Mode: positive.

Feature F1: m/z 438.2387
59.0500 | 8 <C3H7O+>
101.1396 | 4
119.0612 | 5 <C7H7N2+>
164.0717 | 13 <C9H10NO2+>
195.0921 | 36 <C13H11N2+>
196.0981 | 4
212.1200 | 16 <C15H16O+•>
250.1008 | 6
252.1156 | 10 <C17H16O2+•>
264.1174 | 5
382.1467 | 6
438.2391 | 100 <precursor>
Call: Best ion formula, uncertain: C25H32N3O4+. Estimated probability 0.50. Retention 3.7 min.
Possible structures for C25H31N3O4 [M+H]+ (probability): CC(C)(C)OC(=O)NC(Cc1ccccc1)C(O)c1ncc(COCc2ccccc2)[nH]1: 16%; none of these: 84%

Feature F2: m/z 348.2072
81.0705 | 1 <C6H9+>
109.1021 | 1 <C8H13+>
123.1183 | 1
133.1026 | 1
173.1171 | 3
233.1105 | 3
233.1920 | 1
248.1177 | 6 <C16H14N3+>
249.1250 | 11 <C16H15N3+•>
250.1319 | 4
348.2067 | 100 <precursor>
Call: Best ion formula, uncertain: C22H26N3O+. Another ion of the same compound would help confirm this. Estimated probability 0.50. Retention 3.8 min.

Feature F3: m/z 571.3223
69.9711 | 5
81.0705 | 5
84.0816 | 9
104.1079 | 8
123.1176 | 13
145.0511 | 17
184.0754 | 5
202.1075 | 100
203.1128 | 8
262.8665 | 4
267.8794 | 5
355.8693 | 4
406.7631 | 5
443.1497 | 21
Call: Low-mass fragments fit 123.1176 C9H15+, 104.1079 C5H14NO+, 84.0816 C5H10N+. Retention 3.8 min.

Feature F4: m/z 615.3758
81.0703 | 8 <C6H9+>
95.0864 | 13 <C7H11+>
102.0924 | 18
109.1024 | 13
111.0813 | 6 <C7H11O+>
129.0911 | 27 <C7H13O2+>
135.1180 | 7
141.0202 | 12
145.1029 | 14
159.1182 | 7
213.1659 | 7
215.1821 | 12
227.1818 | 7
253.1985 | 16
323.2770 | 12
349.2950 | 20 <C19H41O5+>
367.2982 | 25
368.3089 | 12 <C26H40O+•>
385.3099 | 100 <C26H41O2+>
386.3139 | 40
403.3225 | 33 <C26H43O3+>
404.3318 | 12
Call: Ion C32H55O11+, likely [M+H]+ of C32H54O11; structure open. This scan alone may not settle the call. Estimated probability 0.87. Retention 3.8 min.

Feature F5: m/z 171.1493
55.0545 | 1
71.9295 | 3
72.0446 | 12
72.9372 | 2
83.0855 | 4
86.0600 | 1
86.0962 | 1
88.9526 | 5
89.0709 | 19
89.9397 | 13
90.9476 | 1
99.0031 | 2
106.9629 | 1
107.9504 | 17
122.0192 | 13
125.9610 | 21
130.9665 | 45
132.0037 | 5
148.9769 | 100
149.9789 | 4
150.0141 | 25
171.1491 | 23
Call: Best ion formula, uncertain: C9H19N2O+. Much of the strong signal is not assigned to this ion. Retention 3.8 min.

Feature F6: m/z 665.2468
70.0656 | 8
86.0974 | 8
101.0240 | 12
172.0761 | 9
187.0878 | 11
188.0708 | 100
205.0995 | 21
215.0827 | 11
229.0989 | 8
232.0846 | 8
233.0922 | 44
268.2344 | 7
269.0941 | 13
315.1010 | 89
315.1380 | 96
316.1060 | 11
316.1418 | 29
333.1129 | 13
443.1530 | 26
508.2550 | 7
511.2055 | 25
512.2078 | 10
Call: Low-mass fragments fit 101.0240 C4H5O3+, 86.0974 C5H12N+, 70.0656 C4H8N+. Retention 3.8 min.

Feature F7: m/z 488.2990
73.0602 | 5
112.0768 | 32 <C6H10NO+>
147.0045 | 6 <C6H4NaO3+>
169.0669 | 9
199.0235 | 12 <C8H7O6+>
229.0889 | 22
314.1770 | 12
488.2990 | 100 <precursor>
Call: Best ion formula, uncertain: C26H43NNaO6+. Class: Steroids and steroid derivatives. This scan alone may not settle the call. Estimated probability 0.89. Retention 3.9 min.
Possible structures for C26H43NO6 [M+Na]+ (probability): CC(CCC(=O)NCC(=O)O)C1CCC2C3(O)CCC4CC(O)CCC4(C)C3CC(O)C12C: 9%; CC(CCC(=O)NCC(=O)O)C1CCC2C3CC(O)C4CC(O)CCC4(C)C3CC(O)C12C: 6%; none of these: 85%

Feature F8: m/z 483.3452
81.0707 | 9 <C6H9+>
107.0864 | 3
135.1184 | 3
141.0183 | 26 <C6H5O4+>
145.1027 | 7
159.0303 | 4
159.1187 | 8
173.1351 | 8
199.1514 | 11
215.1827 | 10
255.2104 | 100 <C19H27+>
256.2134 | 19
273.2206 | 59 <C19H29O+>
274.2282 | 13 <C19H30O+•>
291.2306 | 16 <C19H31O2+>
337.2559 | 8
338.2620 | 3
412.2840 | 21 <C26H38NO3+ loss of H9NO3>
413.2963 | 9
430.3021 | 3
431.2492 | 7
431.3060 | 3
Call: Best ion formula, uncertain: C26H47N2O6+. Estimated probability 0.58. Retention 3.9 min.

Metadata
Organism or sample type: Homo sapiens
Acquired on: Q Exactive
Preparation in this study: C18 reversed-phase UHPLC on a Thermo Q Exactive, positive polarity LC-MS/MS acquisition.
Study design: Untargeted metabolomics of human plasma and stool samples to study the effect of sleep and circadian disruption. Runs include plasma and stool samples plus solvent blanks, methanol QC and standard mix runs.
Method: C18 RP-UHPLC, positive mode, Q Exactive
Material: blood plasma
Study: ONR HumanStudy
MassIVE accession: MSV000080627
